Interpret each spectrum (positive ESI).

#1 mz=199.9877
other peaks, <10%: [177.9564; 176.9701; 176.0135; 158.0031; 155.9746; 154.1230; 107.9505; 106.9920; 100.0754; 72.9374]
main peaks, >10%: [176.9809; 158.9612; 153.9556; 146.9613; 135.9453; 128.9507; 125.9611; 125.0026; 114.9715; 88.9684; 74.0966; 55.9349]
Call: Likely inorganic or metal-containing ion. It comes off at 116 s.

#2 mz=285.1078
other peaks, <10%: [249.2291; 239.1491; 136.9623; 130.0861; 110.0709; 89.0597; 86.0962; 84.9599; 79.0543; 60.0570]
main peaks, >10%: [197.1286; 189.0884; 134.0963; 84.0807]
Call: Low-mass fragments fit 130.0861 C6H12NO2+, 86.0962 C5H12N+, 84.0807 C5H10N+. Commonly read as 84.0807 (lysine or pipecolate immonium), though other structures fit. It comes off at 115 s.

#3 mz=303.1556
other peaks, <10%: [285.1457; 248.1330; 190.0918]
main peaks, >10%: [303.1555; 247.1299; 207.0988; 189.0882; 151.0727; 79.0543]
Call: Likely formula C14H18N6O2 ([M+H]+, ion C14H19N6O2+). Likely class: Nucleoside and nucleotide analogues. It comes off at 116 s.
Annotated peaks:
79.0543: C6H7+
189.0882: C8H9N6+
207.0988: C8H11N6O+
247.1299: C11H15N6O+
303.1555: C14H19N6O2+ (precursor)

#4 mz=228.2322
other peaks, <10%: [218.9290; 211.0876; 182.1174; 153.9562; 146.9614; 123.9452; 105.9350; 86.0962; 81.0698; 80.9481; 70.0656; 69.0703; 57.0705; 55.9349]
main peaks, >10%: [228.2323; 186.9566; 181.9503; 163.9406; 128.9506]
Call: Likely inorganic or metal-containing ion. It comes off at 123 s.

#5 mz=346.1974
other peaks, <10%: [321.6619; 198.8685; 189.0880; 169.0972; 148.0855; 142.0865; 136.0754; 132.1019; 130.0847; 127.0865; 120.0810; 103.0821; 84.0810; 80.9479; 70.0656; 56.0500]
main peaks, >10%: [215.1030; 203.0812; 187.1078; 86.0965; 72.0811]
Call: [M+H]+ of C15H27N3O6; a weak lead is Asp-Val-Leu, CC(C)CC(NC(=O)C(NC(=O)C(N)CC(=O)O)C(C)C)C(=O)O or something close to it. Likely class: Polypeptides. It comes off at 123 s.
Annotated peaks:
72.0811: C4H10N+
84.0810: C5H10N+
86.0965: C5H12N+
127.0865: C6H11N2O+
132.1019: C6H14NO2+
136.0754: C8H10NO+
142.0865: C7H12NO2+
169.0972: C8H13N2O2+
187.1078: C8H15N2O3+
215.1030: C9H15N2O4+
Possible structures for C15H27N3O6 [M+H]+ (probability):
Asp-Val-Leu, CC(C)CC(NC(=O)C(NC(=O)C(N)CC(=O)O)C(C)C)C(=O)O 0.29
Asp-Val-Ile, CCC(C)C(NC(=O)C(NC(=O)C(N)CC(=O)O)C(C)C)C(=O)O 0.12
none of these 0.59

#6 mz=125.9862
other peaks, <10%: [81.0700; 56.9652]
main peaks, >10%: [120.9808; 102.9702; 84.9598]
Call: Probably not a sample metabolite as such: calcium adduct ion, CaC3H4NO2+. It comes off at 117 s.

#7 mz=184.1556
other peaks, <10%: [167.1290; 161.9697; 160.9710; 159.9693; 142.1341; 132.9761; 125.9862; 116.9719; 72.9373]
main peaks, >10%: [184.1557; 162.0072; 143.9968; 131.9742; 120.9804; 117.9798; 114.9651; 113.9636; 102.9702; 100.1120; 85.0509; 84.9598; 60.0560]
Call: Losses from the precursor: NH3 to 167.1290. Low-mass fragments fit 167.1290 C8H15N4+, 142.1341 C7H16N3+. It comes off at 114 s.

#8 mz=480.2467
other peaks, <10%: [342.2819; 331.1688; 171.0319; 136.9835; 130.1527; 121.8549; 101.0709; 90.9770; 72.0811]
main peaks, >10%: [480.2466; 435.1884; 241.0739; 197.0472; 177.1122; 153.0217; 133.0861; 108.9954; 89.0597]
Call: Losses from the precursor: C2H7N to 435.1884. Low-mass fragments fit 133.0861 C6H13O3+, 89.0597 C4H9O2+. Commonly read as 133.0861 (polyethylene glycol unit), 89.0597 (polyethylene glycol unit), though other structures fit. It comes off at 117 s.

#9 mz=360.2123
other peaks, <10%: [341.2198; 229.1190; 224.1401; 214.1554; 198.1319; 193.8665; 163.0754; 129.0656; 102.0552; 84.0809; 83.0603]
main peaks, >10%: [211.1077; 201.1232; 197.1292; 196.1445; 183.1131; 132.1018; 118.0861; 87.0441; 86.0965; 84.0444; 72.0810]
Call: [M+H]+ of C16H29N3O6; a weak lead is Glu-Val-Leu, CC(C)CC(NC(=O)C(NC(=O)C(N)CCC(=O)O)C(C)C)C(=O)O or something close to it. It comes off at 115 s.
Annotated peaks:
72.0810: C4H10N+
83.0603: C4H7N2+
84.0444: C4H6NO+
84.0809: C5H10N+
86.0965: C5H12N+
87.0441: C4H7O2+
102.0552: C4H8NO2+
118.0861: C5H12NO2+
129.0656: C5H9N2O2+
132.1018: C6H14NO2+
163.0754: C10H11O2+
183.1131: C9H15N2O2+
196.1445: C10H18N3O+
197.1292: C10H17N2O2+
201.1232: C9H17N2O3+
211.1077: C10H15N2O3+
214.1554: C10H20N3O2+
224.1401: C11H18N3O2+
229.1190: C10H17N2O4+
Possible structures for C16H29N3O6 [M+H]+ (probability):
Glu-Val-Leu, CC(C)CC(NC(=O)C(NC(=O)C(N)CCC(=O)O)C(C)C)C(=O)O 0.36
Glu-Val-Ile, CCC(C)C(NC(=O)C(NC(=O)C(N)CCC(=O)O)C(C)C)C(=O)O 0.05
none of these 0.59

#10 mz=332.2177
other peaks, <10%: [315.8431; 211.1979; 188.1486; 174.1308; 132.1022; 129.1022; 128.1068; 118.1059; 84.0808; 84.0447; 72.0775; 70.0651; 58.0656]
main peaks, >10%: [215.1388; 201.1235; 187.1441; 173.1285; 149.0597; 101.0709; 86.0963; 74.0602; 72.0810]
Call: Likely formula C15H29N3O5 ([M+H]+, ion C15H30N3O5+). It comes off at 120 s.
Annotated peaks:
72.0810: C4H10N+
74.0602: C3H8NO+
84.0447: C4H6NO+
84.0808: C5H10N+
86.0963: C5H12N+
101.0709: C4H9N2O+
128.1068: C7H14NO+
129.1022: C6H13N2O+
149.0597: C9H9O2+
173.1285: C8H17N2O2+
187.1441: C9H19N2O2+
201.1235: C9H17N2O3+
215.1388: C10H19N2O3+
Possible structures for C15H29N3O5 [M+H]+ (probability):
Thr-Val-Leu, CC(C)CC(NC(=O)C(NC(=O)C(N)C(C)O)C(C)C)C(=O)O 0.20
Thr-Val-Ile, CCC(C)C(NC(=O)C(NC(=O)C(N)C(C)O)C(C)C)C(=O)O 0.14
none of these 0.66

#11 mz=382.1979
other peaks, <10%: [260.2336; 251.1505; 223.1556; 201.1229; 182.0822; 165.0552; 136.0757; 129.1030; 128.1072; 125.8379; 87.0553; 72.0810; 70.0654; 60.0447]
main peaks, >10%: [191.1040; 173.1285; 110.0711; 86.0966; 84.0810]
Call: Likely formula C18H27N3O6 ([M+H]+, ion C18H28N3O6+). Likely class: Polypeptides. It comes off at 122 s.
Annotated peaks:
70.0654: C4H8N+
72.0810: C4H10N+
84.0810: C5H10N+
86.0966: C5H12N+
110.0711: C5H8N3+
128.1072: C7H14NO+
136.0757: C8H10NO+
165.0552: C9H9O3+
173.1285: C8H17N2O2+
201.1229: C9H17N2O3+
Possible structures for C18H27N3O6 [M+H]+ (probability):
Ser-Leu-Tyr, CC(C)CC(NC(=O)C(N)CO)C(=O)NC(Cc1ccc(O)cc1)C(=O)O 0.30
Ser-Ile-Tyr, CCC(C)C(NC(=O)C(N)CO)C(=O)NC(Cc1ccc(O)cc1)C(=O)O 0.12
none of these 0.58

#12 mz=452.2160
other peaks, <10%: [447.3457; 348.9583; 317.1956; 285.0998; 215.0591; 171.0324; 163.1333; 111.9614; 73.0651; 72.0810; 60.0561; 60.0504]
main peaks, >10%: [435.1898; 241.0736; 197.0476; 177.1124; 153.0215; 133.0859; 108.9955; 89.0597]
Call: [M+NH4]+ of C16H34O11S; best candidate, uncertain: O=S(=O)(O)CCOCCOCCOCCOCCOCCOCCOCCO. Likely class: Organic sulfonic acids and derivatives. It comes off at 117 s.
Annotated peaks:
73.0651: C4H9O+
89.0597: C4H9O2+
108.9955: C2H5O3S+
133.0859: C6H13O3+
153.0215: C4H9O4S+
171.0324: C4H11O5S+
177.1124: C8H17O4+
197.0476: C6H13O5S+
215.0591: C6H15O6S+
241.0736: C8H17O6S+
435.1898: C16H35O11S+
Possible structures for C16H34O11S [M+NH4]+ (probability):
O=S(=O)(O)CCOCCOCCOCCOCCOCCOCCOCCO 0.53
none of these 0.47

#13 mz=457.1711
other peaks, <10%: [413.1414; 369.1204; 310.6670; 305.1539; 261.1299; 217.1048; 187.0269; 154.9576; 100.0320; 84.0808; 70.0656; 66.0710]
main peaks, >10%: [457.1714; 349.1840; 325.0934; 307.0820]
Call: Likely formula C16H34O11S ([M+Na]+, ion C16H34NaO11S+). Likely class: Organic sulfonic acids and derivatives. Another ion of the same compound would help confirm this. It comes off at 118 s.
Annotated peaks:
187.0269: C4H11O6S+
261.1299: C10H22NaO6+
307.0820: C10H20NaO7S+
325.0934: C10H22NaO8S+
349.1840: C14H30NaO8+
369.1204: C14H25O9S+
457.1714: C16H34NaO11S+ (precursor)

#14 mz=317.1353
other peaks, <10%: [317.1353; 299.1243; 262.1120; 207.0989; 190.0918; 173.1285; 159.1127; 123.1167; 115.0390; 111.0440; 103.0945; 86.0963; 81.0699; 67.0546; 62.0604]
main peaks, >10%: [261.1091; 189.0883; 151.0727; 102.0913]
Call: Low-mass fragments fit 123.1167 C9H15+, 102.0913 C5H12NO+. It comes off at 121 s.

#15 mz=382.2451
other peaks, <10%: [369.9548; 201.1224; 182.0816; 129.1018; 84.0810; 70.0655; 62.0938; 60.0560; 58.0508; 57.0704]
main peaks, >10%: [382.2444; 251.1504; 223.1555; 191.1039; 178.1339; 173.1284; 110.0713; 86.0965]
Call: [M+H]+ of C18H31N5O4; a weak lead is CCC(C)C(NC(=O)C(NC(=O)C(N)Cc1cnc[nH]1)C(C)CC)C(=O)O or something close to it. Likely class: Polypeptides. It comes off at 119 s.
Annotated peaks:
70.0655: C4H8N+
84.0810: C5H10N+
86.0965: C5H12N+
110.0713: C5H8N3+
173.1284: C8H17N2O2+
178.1339: C10H16N3+
182.0816: C9H12NO3+
223.1555: C11H19N4O+
251.1504: C12H19N4O2+
382.2444: C18H32N5O4+ (precursor)
Possible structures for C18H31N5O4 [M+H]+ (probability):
CCC(C)C(NC(=O)C(NC(=O)C(N)Cc1cnc[nH]1)C(C)CC)C(=O)O 0.06
CC(C)CC(NC(=O)C(CC(C)C)NC(=O)C(N)Cc1cnc[nH]1)C(=O)O 0.05
CCC(C)C(NC(=O)C(CC(C)C)NC(=O)C(N)Cc1cnc[nH]1)C(=O)O 0.04
CCC(C)C(NC(=O)C(N)Cc1cnc[nH]1)C(=O)NC(CC(C)C)C(=O)O 0.04
none of these 0.81

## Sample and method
Organism: Homo sapiens
Mass spectrometer: Q Exactive
Study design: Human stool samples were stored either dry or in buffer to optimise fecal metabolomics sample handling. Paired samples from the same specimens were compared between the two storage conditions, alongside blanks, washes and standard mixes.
Method: C18 RP UHPLC positive, Q Exactive
Treatment: stored in buffer
Material: stool
Study: Neurogerm Core buffer-stored samples.
Keywords: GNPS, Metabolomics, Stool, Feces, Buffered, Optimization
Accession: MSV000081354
